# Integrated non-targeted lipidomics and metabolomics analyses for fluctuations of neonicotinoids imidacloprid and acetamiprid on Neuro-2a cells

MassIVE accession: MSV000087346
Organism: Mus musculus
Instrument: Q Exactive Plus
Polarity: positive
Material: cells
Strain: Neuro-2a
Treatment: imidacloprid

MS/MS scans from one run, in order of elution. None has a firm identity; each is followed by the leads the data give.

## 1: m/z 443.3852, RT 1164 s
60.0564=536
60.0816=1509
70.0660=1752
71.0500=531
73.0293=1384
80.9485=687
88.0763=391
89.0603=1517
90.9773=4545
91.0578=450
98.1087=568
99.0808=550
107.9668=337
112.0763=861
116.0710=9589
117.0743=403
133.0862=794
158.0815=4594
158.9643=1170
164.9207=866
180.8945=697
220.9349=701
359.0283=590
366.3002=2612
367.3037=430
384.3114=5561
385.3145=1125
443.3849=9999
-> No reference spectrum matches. Candidate ion formulas, none certain: C25H51N2O4+ (score 0.60, explains 58%). Top candidate: [M+H]+ of C25H50N2O4. Assuming C25H51N2O4+: main product ions: 384.3114 C22H42NO4+, 158.0815 C7H12NO3+, 116.0710 C5H10NO2+, 112.0763 C6H10NO+, 99.0808 C6H11O+, 88.0763 C4H10NO+, 73.0293 C3H5O2+, 71.0500 C4H7O+, 70.0660 C4H8N+, 60.0816 C3H10N+.

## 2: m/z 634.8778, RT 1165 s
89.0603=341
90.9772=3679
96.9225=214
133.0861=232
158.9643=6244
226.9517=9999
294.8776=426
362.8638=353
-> Reads as inorganic or metal-containing ion. (p = 0.80)

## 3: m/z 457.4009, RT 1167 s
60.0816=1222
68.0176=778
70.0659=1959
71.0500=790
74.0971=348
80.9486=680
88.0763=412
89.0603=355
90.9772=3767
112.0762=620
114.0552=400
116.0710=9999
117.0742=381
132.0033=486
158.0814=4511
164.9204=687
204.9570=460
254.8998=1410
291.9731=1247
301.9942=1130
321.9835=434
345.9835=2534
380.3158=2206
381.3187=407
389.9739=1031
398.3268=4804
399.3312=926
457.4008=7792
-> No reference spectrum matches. Candidate ion formulas, none certain: C26H53N2O4+ (score 0.33, explains 45%). Fragments with one fitting formula: 116.0710 C5H10NO2+, 112.0762 C6H10NO+, 71.0500 C4H7O+, 70.0659 C4H8N+, 60.0816 C3H10N+. Possible markers: 70.0659 (proline immonium).

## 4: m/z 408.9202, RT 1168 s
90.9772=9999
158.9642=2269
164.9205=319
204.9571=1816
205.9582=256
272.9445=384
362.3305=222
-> Reads as inorganic or metal-containing ion. (p = 0.80)

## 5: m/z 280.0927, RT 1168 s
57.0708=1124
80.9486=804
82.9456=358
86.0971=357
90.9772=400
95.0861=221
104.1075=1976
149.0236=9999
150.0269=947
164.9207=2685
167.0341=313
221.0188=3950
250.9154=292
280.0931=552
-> Ion formula C8H20NNaO6P+; adduct and structure open.

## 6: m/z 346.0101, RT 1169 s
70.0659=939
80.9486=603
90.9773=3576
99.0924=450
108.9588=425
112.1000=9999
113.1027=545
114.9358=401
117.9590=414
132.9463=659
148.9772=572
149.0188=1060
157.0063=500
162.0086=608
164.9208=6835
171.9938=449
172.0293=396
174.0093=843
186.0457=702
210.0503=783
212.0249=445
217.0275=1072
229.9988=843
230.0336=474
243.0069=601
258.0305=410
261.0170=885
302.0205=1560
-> Reads as iron adduct ion (FeC10H14N2O8+). A better scan would help confirm this. (p = 0.70)

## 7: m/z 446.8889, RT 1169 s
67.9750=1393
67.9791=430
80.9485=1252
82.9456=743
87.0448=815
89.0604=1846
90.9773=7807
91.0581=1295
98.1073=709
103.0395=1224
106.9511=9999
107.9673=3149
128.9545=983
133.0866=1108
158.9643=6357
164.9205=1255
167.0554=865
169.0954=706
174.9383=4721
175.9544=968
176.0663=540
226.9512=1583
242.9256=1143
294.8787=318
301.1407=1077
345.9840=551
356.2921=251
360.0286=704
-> Reads as inorganic or metal-containing ion. (p = 0.80)

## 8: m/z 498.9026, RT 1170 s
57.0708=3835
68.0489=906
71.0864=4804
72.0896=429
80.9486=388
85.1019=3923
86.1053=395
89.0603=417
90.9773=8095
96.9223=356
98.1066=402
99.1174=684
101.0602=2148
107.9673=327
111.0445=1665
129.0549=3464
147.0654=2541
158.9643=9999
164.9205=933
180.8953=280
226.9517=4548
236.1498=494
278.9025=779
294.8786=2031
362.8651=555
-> Reads as salt cluster ion (C7H3O10F6Na6+). A better scan would help confirm this. (p = 0.94)

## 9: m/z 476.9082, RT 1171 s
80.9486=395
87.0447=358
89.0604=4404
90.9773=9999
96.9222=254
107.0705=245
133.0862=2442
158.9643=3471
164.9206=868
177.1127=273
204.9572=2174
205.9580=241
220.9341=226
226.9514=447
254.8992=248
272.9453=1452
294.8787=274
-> Reads as inorganic or metal-containing ion. (p = 0.80)

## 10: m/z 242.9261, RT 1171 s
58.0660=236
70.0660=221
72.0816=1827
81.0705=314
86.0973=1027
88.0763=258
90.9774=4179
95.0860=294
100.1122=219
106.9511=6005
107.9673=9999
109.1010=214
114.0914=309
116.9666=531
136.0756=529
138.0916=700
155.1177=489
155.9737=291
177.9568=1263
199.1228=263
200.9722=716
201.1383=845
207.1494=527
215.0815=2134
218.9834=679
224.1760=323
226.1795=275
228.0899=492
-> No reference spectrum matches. Formula: undetermined.

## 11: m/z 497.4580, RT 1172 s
57.0708=7768 [C4H9+]
71.0863=9999 [C5H11+]
80.9486=799
83.0498=524 [C5H7O+]
85.1019=9374 [C6H13+]
86.1051=523
89.0603=894
90.9773=7914
96.9221=456
98.1066=484
99.1175=1351 [C7H15+]
101.0602=5317 [C5H9O2+]
106.9510=236
111.0445=3567 [C6H7O2+]
111.1174=261
113.1328=729 [C8H17+]
129.0549=7221 [C6H9O3+]
133.0863=570
134.0188=248
147.0653=5659 [C6H11O4+]
158.9643=8354
162.0504=234
164.9206=1535
184.0741=215
226.9517=3703
232.9079=255
294.8779=1660
362.8638=692
-> Ion formula probably C31H61O4+. This spectrum alone may not be enough to confirm it. (p = 0.53)

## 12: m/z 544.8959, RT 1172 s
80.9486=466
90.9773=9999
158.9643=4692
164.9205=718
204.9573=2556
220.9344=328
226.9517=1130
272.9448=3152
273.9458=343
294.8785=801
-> Reads as inorganic or metal-containing ion. (p = 0.80)

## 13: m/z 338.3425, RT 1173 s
57.0708=3676 [C4H9+]
69.0707=5322 [C5H9+]
71.0863=3742 [C5H11+]
81.0706=4414 [C6H9+]
83.0862=8632 [C6H11+]
85.1019=3020 [C6H13+]
86.0607=1390 [C4H8NO+]
95.0861=5737 [C7H11+]
97.0653=2335 [C6H9O+]
97.1017=9999 [C7H13+]
100.0762=2702 [C5H10NO+]
107.0860=2192 [C8H11+]
109.1017=4360 [C8H13+]
111.0809=2798 [C7H11O+]
111.1172=5781 [C8H15+]
114.0917=3452 [C6H12NO+]
121.1015=3894 [C9H13+]
123.1172=2423
125.0964=2612 [C8H13O+]
125.1328=1918 [C9H17+]
128.1072=2551 [C7H14NO+]
135.1170=5356 [C10H15+]
139.1120=1815 [C9H15O+ (C13H29N lost)]
149.1327=3488 [C11H17+ (C11H27NO lost)]
163.1484=2165 [C12H19+ (C10H25NO lost)]
303.3047=2856 [C22H39+ (H2O + NH3 lost)]
321.3151=2121
338.3419=3086 [C22H44NO+ (precursor)]
-> Likely formula C22H43NO ([M+H]+, ion C22H44NO+). Likely class: Fatty Acyls. (p = 0.88)

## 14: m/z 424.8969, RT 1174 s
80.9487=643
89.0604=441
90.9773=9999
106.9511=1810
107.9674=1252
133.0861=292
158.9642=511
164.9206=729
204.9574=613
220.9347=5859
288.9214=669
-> Reads as inorganic or metal-containing ion. (p = 0.80)

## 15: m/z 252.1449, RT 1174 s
58.0659=205
60.0817=314
95.0862=203
98.9848=2142
103.0394=216
104.1075=9999 [C5H14NO+ (C5H8O5 lost)]
105.1107=417
107.0861=215
121.1015=341
132.1022=1950 [C6H14NO2+ (C4H8O4 lost)]
149.0961=263
193.0499=433
193.0863=2210
194.0904=208
252.1439=6996 [C10H22NO6+ (precursor)]
-> Ion formula probably C10H22NO6+. A better scan would help confirm this. (p = 0.65).
Chance of each structure for C10H22NO6 [M]+: 13% C[N+](C)(C)CCOC(=O)C(O)C(O)C(O)CO (in silico) | 87% not listed

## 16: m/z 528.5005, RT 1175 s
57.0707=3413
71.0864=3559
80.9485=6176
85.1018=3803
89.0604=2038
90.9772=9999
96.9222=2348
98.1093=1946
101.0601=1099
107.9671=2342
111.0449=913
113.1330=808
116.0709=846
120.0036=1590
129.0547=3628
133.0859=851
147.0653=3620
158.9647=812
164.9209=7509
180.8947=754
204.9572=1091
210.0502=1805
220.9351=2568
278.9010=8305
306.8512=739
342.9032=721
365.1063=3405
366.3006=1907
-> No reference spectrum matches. Formula: undetermined. Fragments with one fitting formula: 116.0709 C5H10NO2+, 113.1330 C8H17+, 111.0449 C6H7O2+, 101.0601 C5H9O2+, 89.0604 C4H9O2+, 85.1018 C6H13+, 71.0864 C5H11+, 57.0707 C4H9+. Possible markers: 89.0604 (polyethylene glycol unit).

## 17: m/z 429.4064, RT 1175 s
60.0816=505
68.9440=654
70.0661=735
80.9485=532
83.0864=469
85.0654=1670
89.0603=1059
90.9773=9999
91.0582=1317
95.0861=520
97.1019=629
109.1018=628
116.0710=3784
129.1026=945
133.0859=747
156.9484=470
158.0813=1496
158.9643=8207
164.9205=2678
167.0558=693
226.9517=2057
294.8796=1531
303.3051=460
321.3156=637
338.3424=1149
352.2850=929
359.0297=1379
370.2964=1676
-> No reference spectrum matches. Formula: undetermined. Fragments with one fitting formula: 129.1026 C6H13N2O+, 116.0710 C5H10NO2+, 109.1018 C8H13+, 97.1019 C7H13+, 95.0861 C7H11+, 89.0603 C4H9O2+, 85.0654 C5H9O+, 60.0816 C3H10N+.

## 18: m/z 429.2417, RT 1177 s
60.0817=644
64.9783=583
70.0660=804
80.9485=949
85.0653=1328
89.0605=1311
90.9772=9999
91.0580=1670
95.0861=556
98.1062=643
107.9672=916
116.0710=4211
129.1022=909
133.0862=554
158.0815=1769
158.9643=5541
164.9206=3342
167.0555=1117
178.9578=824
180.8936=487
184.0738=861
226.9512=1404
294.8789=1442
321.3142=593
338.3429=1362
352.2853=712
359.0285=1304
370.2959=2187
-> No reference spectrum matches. Formula: undetermined. Fragments with one fitting formula: 133.0862 C6H13O3+, 116.0710 C5H10NO2+, 95.0861 C7H11+, 89.0605 C4H9O2+, 85.0653 C5H9O+, 70.0660 C4H8N+, 60.0817 C3H10N+.

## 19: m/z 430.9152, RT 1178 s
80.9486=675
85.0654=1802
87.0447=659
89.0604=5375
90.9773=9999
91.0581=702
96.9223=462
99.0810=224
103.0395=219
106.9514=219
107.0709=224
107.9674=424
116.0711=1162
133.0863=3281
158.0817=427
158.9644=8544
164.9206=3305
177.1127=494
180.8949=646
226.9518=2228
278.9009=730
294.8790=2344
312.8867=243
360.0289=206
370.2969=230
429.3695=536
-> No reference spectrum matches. Formula: undetermined. Fragments with one fitting formula: 133.0863 C6H13O3+, 116.0711 C5H10NO2+, 89.0604 C4H9O2+, 87.0447 C4H7O2+, 85.0654 C5H9O+. Possible markers: 133.0863 (polyethylene glycol unit), 89.0604 (polyethylene glycol unit).
